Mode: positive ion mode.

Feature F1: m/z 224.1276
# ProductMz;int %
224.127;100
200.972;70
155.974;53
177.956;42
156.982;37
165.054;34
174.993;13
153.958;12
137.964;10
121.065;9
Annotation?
Best ion formula, uncertain: C12H18NO3+. A better scan would help confirm this. Some main peaks are unassigned, so the spectrum may be mixed. It comes off at 8.4 min.

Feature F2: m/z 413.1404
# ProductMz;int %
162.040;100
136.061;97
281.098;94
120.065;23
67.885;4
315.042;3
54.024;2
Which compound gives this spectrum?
Likely N6-Threonylcarbamoyladenosine, CC(O)C(NC(=O)Nc1ncnc2c1ncn2C1OC(CO)C(O)C1O)C(=O)O (C15H20N6O8, [M+H]+). It comes off at 9.0 min.
Candidates for C15H20N6O8 [M+H]+, with the chance of each: N6-Threonylcarbamoyladenosine, CC(O)C(NC(=O)Nc1ncnc2c1ncn2C1OC(CO)C(O)C1O)C(=O)O (0.76); not listed (0.24)
Assigned peaks: 120.065: C4H10NO3+ (*NC(C(=O)O)C(C)O); 281.098: C10H13N6O4+ (*n1cnc2c(NC(=O)NC(C(=O)O)C(C)O)ncnc21)

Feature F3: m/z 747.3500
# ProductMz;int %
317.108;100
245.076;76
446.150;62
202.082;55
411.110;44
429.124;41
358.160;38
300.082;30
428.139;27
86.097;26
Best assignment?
By mass alone: 86.097 C5H12N+. Commonly read as 86.097 (leucine or isoleucine immonium), though other structures fit. It comes off at 9.5 min.

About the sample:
Organism or sample type: Limimaricola aestuariicola
Mass spectrometer: Q Exactive Plus
Preparation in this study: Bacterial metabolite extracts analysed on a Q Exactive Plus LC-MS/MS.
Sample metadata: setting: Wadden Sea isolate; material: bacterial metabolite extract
Data set: microbeMASST submission MPI Bremen
